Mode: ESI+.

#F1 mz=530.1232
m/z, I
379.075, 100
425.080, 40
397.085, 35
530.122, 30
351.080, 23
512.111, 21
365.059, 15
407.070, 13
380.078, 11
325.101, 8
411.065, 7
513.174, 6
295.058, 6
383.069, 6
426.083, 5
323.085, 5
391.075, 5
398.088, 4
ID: Tentative formulas, best first: C24H24N3O9S+ (96% of fragment height). Eluted at 4.0 min.

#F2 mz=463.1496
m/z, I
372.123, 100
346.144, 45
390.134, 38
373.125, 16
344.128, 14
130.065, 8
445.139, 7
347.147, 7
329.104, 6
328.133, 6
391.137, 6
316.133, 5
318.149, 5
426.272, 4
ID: C25H23N2O7+; most likely C25H22N2O7 as [M+H]+. No structure assigned. Eluted at 3.9 min.
Peak assignments: m/z 445.139 C25H21N2O6+ (loss of H2O); m/z 390.134 C23H20NO5+ (loss of C2H3NO2); m/z 372.123 C23H18NO4+ (loss of C2H5NO3); m/z 346.144 C22H20NO3+; m/z 344.128 C22H18NO3+; m/z 328.133 C22H18NO2+; m/z 318.149 C21H20NO2+; m/z 316.133 C21H18NO2+; m/z 130.065 C9H8N+

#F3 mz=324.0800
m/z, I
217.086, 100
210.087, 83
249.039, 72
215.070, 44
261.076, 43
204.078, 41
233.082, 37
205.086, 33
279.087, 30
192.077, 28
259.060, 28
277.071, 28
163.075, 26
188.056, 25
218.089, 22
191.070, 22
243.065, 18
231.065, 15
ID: Likely metal adduct ion. Eluted at 3.9 min.

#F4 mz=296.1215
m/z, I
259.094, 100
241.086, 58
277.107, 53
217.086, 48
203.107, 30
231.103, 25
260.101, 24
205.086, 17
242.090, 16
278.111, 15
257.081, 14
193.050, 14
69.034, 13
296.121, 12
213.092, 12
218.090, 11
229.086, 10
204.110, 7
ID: Mass differences fit 2 H2O to 260.101. Fragments with one fitting formula: 69.034 C4H5O+. Eluted at 3.9 min.

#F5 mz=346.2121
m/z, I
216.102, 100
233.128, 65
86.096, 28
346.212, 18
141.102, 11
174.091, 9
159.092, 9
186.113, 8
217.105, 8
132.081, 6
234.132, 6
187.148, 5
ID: Tentatively CCOC(=O)C(Cc1c[nH]c2ccccc12)NC(=O)C(N)CC(C)C or a related isomer (C19H27N3O3, [M+H]+). Class: Carboxylic acids and derivatives. Eluted at 4.1 min.
Peak assignments: m/z 346.212 C19H28N3O3+ (precursor); m/z 233.128 C13H17N2O2+; m/z 216.102 C13H14NO2+; m/z 187.148 C14H19+; m/z 186.113 C9H16NO3+; m/z 174.091 C11H12NO+; m/z 159.092 C10H11N2+; m/z 141.102 C7H13N2O+; m/z 132.081 C9H10N+; m/z 86.096 C5H12N+
Candidates for C19H27N3O3 [M+H]+, with the chance of each: CCOC(=O)C(Cc1c[nH]c2ccccc12)NC(=O)C(N)CC(C)C 58%; something else 42%

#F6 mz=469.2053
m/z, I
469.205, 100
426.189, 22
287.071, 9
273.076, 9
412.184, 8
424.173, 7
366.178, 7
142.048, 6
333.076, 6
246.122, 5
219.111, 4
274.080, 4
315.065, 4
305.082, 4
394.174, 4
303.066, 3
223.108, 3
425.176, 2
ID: Mass differences fit C2H5NO2 to 394.174. Eluted at 3.9 min.

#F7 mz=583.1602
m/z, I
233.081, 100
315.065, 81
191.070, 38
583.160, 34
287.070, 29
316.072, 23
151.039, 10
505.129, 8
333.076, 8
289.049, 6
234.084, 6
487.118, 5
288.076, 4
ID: Tentative composition C33H27O10+. A better scan would help confirm this. Eluted at 4.0 min.
Peak assignments: m/z 583.160 C33H27O10+ (precursor); m/z 505.129 C31H21O7+ (loss of C2H6O3); m/z 487.118 C31H19O6+ (loss of C2H8O4); m/z 333.076 C20H13O5+; m/z 315.065 C20H11O4+; m/z 287.070 C19H11O3+; m/z 233.081 C13H13O4+; m/z 191.070 C11H11O3+; m/z 151.039 C8H7O3+

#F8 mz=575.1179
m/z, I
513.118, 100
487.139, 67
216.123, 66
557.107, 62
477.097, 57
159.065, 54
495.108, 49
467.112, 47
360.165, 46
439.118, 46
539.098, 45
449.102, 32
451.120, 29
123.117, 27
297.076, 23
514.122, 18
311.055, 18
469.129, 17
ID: C30H23O12+; most likely C30H22O12 as [M+H]+. No structure assigned. Eluted at 4.0 min.
Peak assignments: m/z 557.107 C30H21O11+ (loss of H2O); m/z 539.098 C30H19O10+ (loss of 2 H2O); m/z 513.118 C29H21O9+ (loss of CH2O3); m/z 495.108 C29H19O8+ (loss of CH4O4); m/z 487.139 C28H23O8+ (loss of C2O4); m/z 477.097 C29H17O7+ (loss of CH6O5); m/z 469.129 C28H21O7+; m/z 467.112 C28H19O7+; m/z 449.102 C28H17O6+; m/z 439.118 C27H19O6+; m/z 311.055 C17H11O6+; m/z 297.076 C17H13O5+; m/z 159.065 C7H11O4+

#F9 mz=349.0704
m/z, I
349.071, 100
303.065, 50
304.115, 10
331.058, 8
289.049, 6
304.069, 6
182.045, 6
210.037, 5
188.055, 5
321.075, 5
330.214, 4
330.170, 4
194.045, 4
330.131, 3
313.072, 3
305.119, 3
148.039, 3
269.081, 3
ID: C20H13O6+; most likely C20H12O6 as [M+H]+. No structure assigned. A better scan would help confirm this. Eluted at 3.9 min.
Peak assignments: m/z 349.071 C20H13O6+ (precursor); m/z 321.075 C19H13O5+ (loss of CO); m/z 303.065 C19H11O4+ (loss of CH2O2)

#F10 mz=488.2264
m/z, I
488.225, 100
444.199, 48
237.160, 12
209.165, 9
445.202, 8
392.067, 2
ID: Tentative composition C26H34NO8+. A better scan would help confirm this. Eluted at 3.9 min.

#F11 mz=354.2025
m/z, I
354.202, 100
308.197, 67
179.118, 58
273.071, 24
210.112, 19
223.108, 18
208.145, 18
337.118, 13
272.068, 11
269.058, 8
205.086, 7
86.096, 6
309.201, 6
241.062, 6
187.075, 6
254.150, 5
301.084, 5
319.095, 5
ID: Mass differences fit CH2O2 to 308.197, C6H10O4 to 208.145. Fragments with one fitting formula: 86.096 C5H12N+. Eluted at 4.0 min.

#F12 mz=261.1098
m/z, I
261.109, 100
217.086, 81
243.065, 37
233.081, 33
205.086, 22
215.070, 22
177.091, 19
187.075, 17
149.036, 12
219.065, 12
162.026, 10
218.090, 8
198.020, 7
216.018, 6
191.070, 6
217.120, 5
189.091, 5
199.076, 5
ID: Likely calcium adduct ion: CaC7H22N2O4Na+. Eluted at 4.0 min.

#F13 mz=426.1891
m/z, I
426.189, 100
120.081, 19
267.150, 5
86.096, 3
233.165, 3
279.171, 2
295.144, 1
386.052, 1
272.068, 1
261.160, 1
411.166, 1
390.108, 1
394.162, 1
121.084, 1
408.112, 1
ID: C22H29NNaO6+; most likely C22H29NO6 as [M+Na]+. No structure assigned. Another ion of the same compound would help confirm this. Eluted at 3.9 min.
Peak assignments: m/z 426.189 C22H29NNaO6+ (precursor); m/z 394.162 C21H25NNaO5+ (loss of CH4O); m/z 120.081 C8H10N+; m/z 86.096 C5H12N+

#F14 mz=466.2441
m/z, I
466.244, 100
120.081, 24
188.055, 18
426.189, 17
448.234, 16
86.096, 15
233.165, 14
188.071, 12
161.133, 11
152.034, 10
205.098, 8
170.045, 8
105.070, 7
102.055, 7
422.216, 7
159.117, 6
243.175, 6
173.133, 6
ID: C24H36NO8+; most likely C24H35NO8 as [M+H]+. No structure assigned. Eluted at 3.9 min.
Peak assignments: m/z 466.244 C24H36NO8+ (precursor); m/z 448.234 C24H34NO7+ (loss of H2O); m/z 422.216 C22H32NO7+ (loss of C2H4O); m/z 243.175 C17H23O+; m/z 188.071 C11H10NO2+; m/z 188.055 C7H10NO5+; m/z 173.133 C13H17+; m/z 170.045 C7H8NO4+; m/z 161.133 C12H17+; m/z 159.117 C12H15+; m/z 152.034 C7H6NO3+; m/z 120.081 C8H10N+; m/z 105.070 C8H9+; m/z 102.055 C4H8NO2+; m/z 86.096 C5H12N+

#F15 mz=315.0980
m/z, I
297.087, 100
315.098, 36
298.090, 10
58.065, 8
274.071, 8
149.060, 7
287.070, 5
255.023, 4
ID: Tentative composition C16H15N2O5+. Eluted at 4.0 min.
Peak assignments: m/z 315.098 C16H15N2O5+ (precursor); m/z 297.087 C16H13N2O4+ (loss of H2O); m/z 274.071 C14H12NO5+ (loss of C2H3N); m/z 149.060 C9H9O2+; m/z 58.065 C3H8N+

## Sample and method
Organism or sample type: Alternaria
Mass spectrometer: Q Exactive
Time: 3 weeks
Material: fungal culture extract
Extract: ethyl acetate
Method: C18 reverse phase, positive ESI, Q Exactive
Data set: Chemical and Genetic Fungal Diversity
MassIVE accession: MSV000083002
